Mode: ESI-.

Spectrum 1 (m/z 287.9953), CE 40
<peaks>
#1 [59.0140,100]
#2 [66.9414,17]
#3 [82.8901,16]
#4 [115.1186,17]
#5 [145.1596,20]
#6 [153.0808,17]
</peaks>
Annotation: Formula candidates: C8H8N3O5P2-, score 0.09. Retention 7.5 min.

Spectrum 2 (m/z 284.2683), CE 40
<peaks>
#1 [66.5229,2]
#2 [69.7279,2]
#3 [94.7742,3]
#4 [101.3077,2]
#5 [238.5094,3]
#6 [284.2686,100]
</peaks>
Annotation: Best ion formula, uncertain: C18H35O2-. The selected precursor is its M+1 isotope peak. Retention 8.9 min.

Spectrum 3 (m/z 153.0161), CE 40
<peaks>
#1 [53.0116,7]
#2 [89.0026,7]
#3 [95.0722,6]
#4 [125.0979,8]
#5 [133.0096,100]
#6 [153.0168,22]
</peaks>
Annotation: Best ion formula, uncertain: C8H3F2O-. Estimated probability 0.63. Retention 8.8 min.

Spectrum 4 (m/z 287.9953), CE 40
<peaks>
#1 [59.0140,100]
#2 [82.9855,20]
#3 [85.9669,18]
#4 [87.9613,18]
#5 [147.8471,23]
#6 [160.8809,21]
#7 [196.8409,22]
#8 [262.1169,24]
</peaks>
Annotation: Reads as inorganic or metal-containing ion. Estimated probability 0.65. Retention 8.0 min.

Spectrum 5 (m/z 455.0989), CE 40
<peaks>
#1 [78.9592,100] [O3P- metaphosphate]
#2 [96.9699,79] [H2O4P- dihydrogen phosphate]
#3 [285.3486,25]
#4 [292.2874,28]
#5 [455.0955,34] [C17H20N4O9P- (precursor)]
</peaks>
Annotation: Likely flavin mononucleotide, Cc1cc2nc3c(O)nc(=O)nc-3n(CC(O)C(O)C(O)COP(=O)(O)O)c2cc1C (C17H21N4O9P, [M-H]-). Class: Pteridines and derivatives. Estimated probability 0.71. Retention 7.5 min.
Chance of each structure for C17H21N4O9P [M-H]-: 71% flavin mononucleotide, Cc1cc2nc3c(O)nc(=O)nc-3n(CC(O)C(O)C(O)COP(=O)(O)O)c2cc1C; 4% Cc1cc2nc3c(=O)[nH]c(=O)nc-3n(CC(O)C(OP(=O)(O)O)C(O)CO)c2cc1C; 4% Cc1ccc2c(nc3c(=O)[nH]c(=O)nc-3n2CC(O)C(O)C(O)COP(=O)(O)O)c1C; 3% Cc1cc2nc3c(=O)[nH]c(=O)nc-3n(CC(O)C(O)C(CO)OP(=O)(O)O)c2cc1C; 18% other

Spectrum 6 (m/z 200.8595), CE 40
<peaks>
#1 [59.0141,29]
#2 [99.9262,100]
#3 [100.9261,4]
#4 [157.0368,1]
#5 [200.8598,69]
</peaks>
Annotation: Reads as inorganic or metal-containing ion. This scan alone may not settle the call. Estimated probability 0.78. Retention 7.6 min.

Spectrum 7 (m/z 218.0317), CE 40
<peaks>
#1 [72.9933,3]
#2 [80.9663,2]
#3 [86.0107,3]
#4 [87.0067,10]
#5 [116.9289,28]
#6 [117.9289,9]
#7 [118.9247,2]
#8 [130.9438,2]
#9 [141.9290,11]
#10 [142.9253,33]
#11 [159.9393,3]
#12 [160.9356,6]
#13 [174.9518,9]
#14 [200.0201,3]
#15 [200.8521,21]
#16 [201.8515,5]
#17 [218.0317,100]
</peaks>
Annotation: Reads as inorganic or metal-containing ion. Estimated probability 0.80. Retention 8.9 min.

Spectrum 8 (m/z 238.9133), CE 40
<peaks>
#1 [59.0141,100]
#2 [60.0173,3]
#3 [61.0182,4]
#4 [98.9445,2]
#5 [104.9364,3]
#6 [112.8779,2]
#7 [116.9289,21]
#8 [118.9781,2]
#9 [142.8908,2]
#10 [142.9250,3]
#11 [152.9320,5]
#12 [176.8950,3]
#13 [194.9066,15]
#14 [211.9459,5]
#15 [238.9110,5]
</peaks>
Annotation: Reads as inorganic or metal-containing ion. Estimated probability 0.80. The spectrum may be mixed. Retention 8.5 min.

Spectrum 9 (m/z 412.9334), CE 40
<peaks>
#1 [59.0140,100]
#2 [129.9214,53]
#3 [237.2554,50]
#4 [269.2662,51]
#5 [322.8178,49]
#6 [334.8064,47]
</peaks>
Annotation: Best ion formula, uncertain: C12H7Cl2O12-. Some main peaks are unassigned, so the spectrum may be mixed. Retention 9.0 min.

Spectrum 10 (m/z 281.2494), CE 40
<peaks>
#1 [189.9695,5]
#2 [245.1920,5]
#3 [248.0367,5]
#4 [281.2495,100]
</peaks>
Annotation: The ion is C18H33O2-. Retention 8.9 min.

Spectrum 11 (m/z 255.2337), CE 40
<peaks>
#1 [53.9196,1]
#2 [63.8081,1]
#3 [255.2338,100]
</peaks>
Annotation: The ion is C16H31O2-. This scan alone may not settle the call. Retention 8.7 min.

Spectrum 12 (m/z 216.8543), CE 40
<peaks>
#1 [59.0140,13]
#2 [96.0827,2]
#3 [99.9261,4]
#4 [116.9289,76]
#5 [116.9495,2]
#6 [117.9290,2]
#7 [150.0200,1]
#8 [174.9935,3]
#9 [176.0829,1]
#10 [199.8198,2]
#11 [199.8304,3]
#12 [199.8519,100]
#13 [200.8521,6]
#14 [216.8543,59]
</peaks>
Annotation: Reads as inorganic or metal-containing ion. Estimated probability 0.80. Retention 8.5 min.

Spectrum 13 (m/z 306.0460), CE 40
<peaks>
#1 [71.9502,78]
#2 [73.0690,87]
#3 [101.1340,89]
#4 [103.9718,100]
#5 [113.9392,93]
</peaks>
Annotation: Reads as inorganic or metal-containing ion. Estimated probability 0.65. Retention 8.6 min.

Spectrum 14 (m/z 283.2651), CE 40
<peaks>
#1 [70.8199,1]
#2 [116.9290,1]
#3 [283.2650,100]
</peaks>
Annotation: The ion is C18H35O2-. This scan alone may not settle the call. Retention 9.1 min.

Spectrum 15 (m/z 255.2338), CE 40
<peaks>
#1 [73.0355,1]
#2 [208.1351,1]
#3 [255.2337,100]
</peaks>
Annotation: Best ion formula, uncertain: C16H31O2-. This scan alone may not settle the call. Retention 7.5 min.

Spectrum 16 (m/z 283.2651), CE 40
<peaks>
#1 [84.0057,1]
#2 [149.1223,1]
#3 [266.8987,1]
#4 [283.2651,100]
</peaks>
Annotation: The ion is C18H35O2-. Retention 8.4 min.

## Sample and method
Sample origin: Mus musculus
Mass spectrometer: Thermo Q Exactive HF hybrid Orbitrap
Study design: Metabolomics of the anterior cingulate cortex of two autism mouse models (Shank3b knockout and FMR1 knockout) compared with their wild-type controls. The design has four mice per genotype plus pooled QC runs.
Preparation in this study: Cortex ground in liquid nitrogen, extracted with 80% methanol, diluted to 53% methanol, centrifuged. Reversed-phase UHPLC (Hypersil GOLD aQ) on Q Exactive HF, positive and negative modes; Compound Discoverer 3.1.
Material: anterior cingulate cortex
Genotype: Shank3b knockout
Run details: chromatography: Reversed phase; Thermo Hypersil GOLD aQ (100 x 2.1mm,1.9um); sample source: Anterior Cingulate Cortex
Data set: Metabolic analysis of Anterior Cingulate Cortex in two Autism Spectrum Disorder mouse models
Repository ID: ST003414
